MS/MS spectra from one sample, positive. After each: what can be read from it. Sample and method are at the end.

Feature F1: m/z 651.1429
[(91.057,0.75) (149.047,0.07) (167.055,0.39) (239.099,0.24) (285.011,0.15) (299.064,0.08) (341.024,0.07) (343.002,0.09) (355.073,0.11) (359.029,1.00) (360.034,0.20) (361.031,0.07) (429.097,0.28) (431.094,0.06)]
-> Reads as siloxane background ion. Confidence 0.95. Observed at 0.5 min.

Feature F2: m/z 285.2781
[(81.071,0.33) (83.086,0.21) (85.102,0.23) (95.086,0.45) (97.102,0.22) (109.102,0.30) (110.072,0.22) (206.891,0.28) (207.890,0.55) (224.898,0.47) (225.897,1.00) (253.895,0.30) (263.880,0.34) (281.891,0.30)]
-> Best ion formula, uncertain: C18H37O2+. Much of the strong signal is not assigned to this ion. Observed at 0.5 min.

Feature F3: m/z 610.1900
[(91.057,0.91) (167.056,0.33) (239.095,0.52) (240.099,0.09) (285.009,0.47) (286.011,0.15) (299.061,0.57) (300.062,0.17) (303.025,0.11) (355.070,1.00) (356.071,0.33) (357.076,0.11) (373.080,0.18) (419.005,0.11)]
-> Reads as siloxane background ion. Confidence 0.95. Observed at 0.6 min.

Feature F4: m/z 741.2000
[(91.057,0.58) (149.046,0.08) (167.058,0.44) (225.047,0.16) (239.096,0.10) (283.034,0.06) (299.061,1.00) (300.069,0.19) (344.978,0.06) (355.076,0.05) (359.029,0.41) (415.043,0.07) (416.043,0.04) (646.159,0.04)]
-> Reads as siloxane background ion. Confidence 0.95. Observed at 0.1 min.

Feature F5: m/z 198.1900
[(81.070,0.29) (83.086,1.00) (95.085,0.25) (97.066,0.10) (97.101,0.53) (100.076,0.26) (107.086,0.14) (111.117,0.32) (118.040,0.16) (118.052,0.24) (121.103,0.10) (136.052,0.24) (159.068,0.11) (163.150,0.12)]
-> No annotation. Observed at 0.2 min.

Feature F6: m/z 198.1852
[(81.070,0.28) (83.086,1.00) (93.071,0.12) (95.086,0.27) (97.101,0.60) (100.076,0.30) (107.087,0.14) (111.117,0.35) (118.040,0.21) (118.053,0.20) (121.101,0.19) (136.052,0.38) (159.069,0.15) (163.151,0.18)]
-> Ion formula C12H24NO+; adduct and structure open. Confidence 0.99. Observed at 0.4 min.
Assigned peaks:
- m/z 81.070 C6H9+
- m/z 83.086 C6H11+
- m/z 93.071 C7H9+
- m/z 95.086 C7H11+
- m/z 97.101 C7H13+
- m/z 100.076 C5H10NO+ loss of C7H14
- m/z 107.087 C8H11+ loss of C4H13NO
- m/z 111.117 C8H15+ loss of C4H9NO
- m/z 121.101 C9H13+ loss of C3H11NO
Ranked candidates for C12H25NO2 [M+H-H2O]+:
- 0.21 3-hydroxydodecanamide, CCCCCCCCCC(O)CC(N)=O
- 0.79 not listed

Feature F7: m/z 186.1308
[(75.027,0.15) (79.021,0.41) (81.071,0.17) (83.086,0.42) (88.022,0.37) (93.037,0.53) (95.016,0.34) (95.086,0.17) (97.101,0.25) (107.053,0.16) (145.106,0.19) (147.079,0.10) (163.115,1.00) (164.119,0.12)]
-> Fragments with one fitting formula: 97.101 C7H13+, 95.086 C7H11+, 83.086 C6H11+, 81.071 C6H9+. Observed at 0.2 min.

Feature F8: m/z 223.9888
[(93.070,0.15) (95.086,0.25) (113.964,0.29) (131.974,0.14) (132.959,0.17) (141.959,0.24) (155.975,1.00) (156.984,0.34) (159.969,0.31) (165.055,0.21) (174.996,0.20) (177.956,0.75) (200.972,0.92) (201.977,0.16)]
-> Reads as inorganic or metal-containing ion. Confidence 0.80. Observed at 0.6 min.

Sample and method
MS platform: Q Exactive
Preparation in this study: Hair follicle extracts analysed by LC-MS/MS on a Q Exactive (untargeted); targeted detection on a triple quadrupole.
Run type: standard
Title: hair follicles propimycin detection
Repository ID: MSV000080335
